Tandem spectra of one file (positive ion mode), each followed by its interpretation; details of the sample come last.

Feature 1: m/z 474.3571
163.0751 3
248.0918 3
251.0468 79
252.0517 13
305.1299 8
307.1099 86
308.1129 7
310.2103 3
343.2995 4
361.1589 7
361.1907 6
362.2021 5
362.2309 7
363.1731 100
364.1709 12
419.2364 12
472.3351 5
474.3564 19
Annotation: Ion formula probably C29H48NO4+. A better scan would help confirm this. Much of the strong signal is not assigned to this ion. RT = 9.9 min

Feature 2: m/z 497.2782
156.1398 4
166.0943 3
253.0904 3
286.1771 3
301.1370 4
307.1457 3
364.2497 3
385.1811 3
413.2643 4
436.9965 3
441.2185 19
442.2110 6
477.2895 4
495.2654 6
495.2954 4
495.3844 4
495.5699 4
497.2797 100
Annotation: Ion formula probably C24H41N4O5S+. A better scan would help confirm this. RT = 9.9 min

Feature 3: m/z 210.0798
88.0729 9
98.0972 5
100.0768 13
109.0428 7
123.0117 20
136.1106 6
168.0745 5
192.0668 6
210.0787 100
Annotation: Ion formula C7H16NO4S+; adduct and structure open. A better scan would help confirm this. RT = 10.1 min

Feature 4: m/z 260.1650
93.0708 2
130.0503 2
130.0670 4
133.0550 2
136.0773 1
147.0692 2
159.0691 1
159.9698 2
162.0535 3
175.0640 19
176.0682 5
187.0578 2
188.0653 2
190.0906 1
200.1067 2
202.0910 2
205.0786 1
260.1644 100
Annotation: Ion formula probably C16H22NO2+. RT = 10.2 min

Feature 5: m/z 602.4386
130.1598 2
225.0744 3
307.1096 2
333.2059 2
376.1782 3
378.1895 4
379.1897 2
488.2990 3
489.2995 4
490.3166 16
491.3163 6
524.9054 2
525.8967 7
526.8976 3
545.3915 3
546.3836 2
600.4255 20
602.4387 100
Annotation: Ion formula probably C34H61NNaO6+. A better scan would help confirm this. RT = 10.3 min

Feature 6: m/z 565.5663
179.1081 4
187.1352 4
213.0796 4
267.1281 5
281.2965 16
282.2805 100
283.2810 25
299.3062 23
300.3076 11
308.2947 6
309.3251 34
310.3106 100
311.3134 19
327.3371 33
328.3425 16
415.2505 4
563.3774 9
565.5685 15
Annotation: Ion formula probably C36H73N2O2+. A better scan would help confirm this. RT = 10.6 min.
Assigned peaks: 565.5685 C36H73N2O2+ (precursor) | 327.3371 C20H43N2O+ | 310.3106 C20H40NO+ | 309.3251 C20H41N2+ | 308.2947 C20H38NO+ | 299.3062 C18H39N2O+
Chance of each structure for C36H72N2O2 [M+H]+: N-[4-(hexadecanoylamino)butyl]hexadecanamide, CCCCCCCCCCCCCCCC(=O)NCCCCNC(=O)CCCCCCCCCCCCCCC (15%) | N-[2-(hexadecanoylamino)ethyl]octadecanamide, CCCCCCCCCCCCCCCCCC(=O)NCCNC(=O)CCCCCCCCCCCCCCC (14%) | none of these (71%)

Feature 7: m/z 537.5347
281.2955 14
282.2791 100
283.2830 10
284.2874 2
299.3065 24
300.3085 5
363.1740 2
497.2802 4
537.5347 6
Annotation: Tentatively N-[2-(hexadecanoylamino)ethyl]hexadecanamide, CCCCCCCCCCCCCCCC(=O)NCCNC(=O)CCCCCCCCCCCCCCC or a related isomer (C34H68N2O2, [M+H]+). Likely class: Fatty Acyls. RT = 10.7 min.
Assigned peaks: 537.5347 C34H69N2O2+ (precursor) | 299.3065 C18H39N2O+ | 282.2791 C18H36NO+ | 281.2955 C18H37N2+
Chance of each structure for C34H68N2O2 [M+H]+: N-[2-(hexadecanoylamino)ethyl]hexadecanamide, CCCCCCCCCCCCCCCC(=O)NCCNC(=O)CCCCCCCCCCCCCCC (68%) | none of these (32%)

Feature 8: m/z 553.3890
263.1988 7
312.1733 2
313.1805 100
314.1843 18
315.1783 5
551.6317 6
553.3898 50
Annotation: Ion C30H58NaO5S+, likely [M+Na]+ of C30H58O5S; structure open. RT = 10.8 min.
Assigned peaks: 553.3898 C30H58NaO5S+ (precursor) | 313.1805 C15H30NaO3S+ | 263.1988 C15H28NaO2+
Chance of each structure for C30H58O5S [M+Na]+: Didodecyl 3,3'-sulphinylbispropionate, CCCCCCCCCCCCOC(=O)CC[S+]([O-])CCC(=O)OCCCCCCCCCCCC (37%) | none of these (63%)

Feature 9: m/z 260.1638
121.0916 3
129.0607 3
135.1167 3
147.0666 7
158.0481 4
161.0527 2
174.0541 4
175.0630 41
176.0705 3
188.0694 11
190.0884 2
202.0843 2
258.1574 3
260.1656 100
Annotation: [M+H]+ of C16H21NO2; best candidate, uncertain: 2-heptyl-3-hydroxy-4(1H)-Quinolone, CCCCCCCc1nc2ccccc2c(O)c1O. Likely class: Quinolines and derivatives. RT = 10.8 min.
Assigned peaks: 260.1656 C16H22NO2+ (precursor) | 188.0694 C11H10NO2+ | 176.0705 C10H10NO2+ | 175.0630 C10H9NO2+• | 174.0541 C10H8NO2+ | 135.1167 C10H15+
Chance of each structure for C16H21NO2 [M+H]+: 2-heptyl-3-hydroxy-4(1H)-Quinolone, CCCCCCCc1nc2ccccc2c(O)c1O (62%) | 2-heptan-2-yl-3-hydroxy-1H-quinolin-4-one, CCCCCC(C)c1[nH]c2ccccc2c(=O)c1O (5%) | none of these (33%)

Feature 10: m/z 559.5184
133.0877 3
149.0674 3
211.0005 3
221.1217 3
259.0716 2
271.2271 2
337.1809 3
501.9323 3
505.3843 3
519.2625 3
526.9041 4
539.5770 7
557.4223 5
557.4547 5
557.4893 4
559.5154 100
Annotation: Ion formula C34H68N2NaO2+; adduct and structure open. This ion alone may not settle the call. RT = 10.9 min

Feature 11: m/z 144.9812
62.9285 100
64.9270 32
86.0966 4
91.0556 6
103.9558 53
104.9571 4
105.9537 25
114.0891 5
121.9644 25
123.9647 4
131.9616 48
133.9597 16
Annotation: Likely inorganic or metal-containing ion. RT = 11.1 min

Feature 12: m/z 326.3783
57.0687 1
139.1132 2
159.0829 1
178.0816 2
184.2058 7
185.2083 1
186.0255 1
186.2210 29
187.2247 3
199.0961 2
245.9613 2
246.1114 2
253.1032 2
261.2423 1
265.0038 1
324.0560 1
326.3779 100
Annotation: Tentatively Didecyl-dimethylammonium, CCCCCCCCCC[N+](C)(C)CCCCCCCCCC or a related isomer (C22H48N, [M]+). RT = 11.5 min.
Assigned peaks: 326.3779 C22H48N+ (precursor) | 186.2210 C12H28N+ | 184.2058 C12H26N+
Chance of each structure for C22H48N [M]+: Didecyl-dimethylammonium, CCCCCCCCCC[N+](C)(C)CCCCCCCCCC (67%) | none of these (33%)

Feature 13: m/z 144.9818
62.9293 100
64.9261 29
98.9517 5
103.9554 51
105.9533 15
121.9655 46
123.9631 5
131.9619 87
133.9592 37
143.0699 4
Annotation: Likely inorganic or metal-containing ion. RT = 11.6 min

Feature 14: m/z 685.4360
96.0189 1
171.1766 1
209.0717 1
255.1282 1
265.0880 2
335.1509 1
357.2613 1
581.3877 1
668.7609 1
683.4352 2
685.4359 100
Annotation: Ion formula probably C42H63NaO4P+. This ion alone may not settle the call. RT = 12.0 min

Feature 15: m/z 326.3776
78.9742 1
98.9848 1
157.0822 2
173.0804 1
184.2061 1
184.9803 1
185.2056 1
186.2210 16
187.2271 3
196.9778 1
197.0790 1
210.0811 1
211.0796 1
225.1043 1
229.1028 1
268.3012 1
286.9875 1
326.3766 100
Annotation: [M]+ of C22H48N; probably Didecyl-dimethylammonium, CCCCCCCCCC[N+](C)(C)CCCCCCCCCC or a near isomer. Likely class: Organonitrogen compounds. A better scan would help confirm this. RT = 12.5 min.
Assigned peaks: 326.3766 C22H48N+ (precursor) | 186.2210 C12H28N+ | 184.2061 C12H26N+
Chance of each structure for C22H48N [M]+: Didecyl-dimethylammonium, CCCCCCCCCC[N+](C)(C)CCCCCCCCCC (30%) | none of these (70%)

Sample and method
Acquired on: impact
Setting: static 24-well plate, 37 C
Run type: medium control
Medium: LB
Time: 72 h
Dataset: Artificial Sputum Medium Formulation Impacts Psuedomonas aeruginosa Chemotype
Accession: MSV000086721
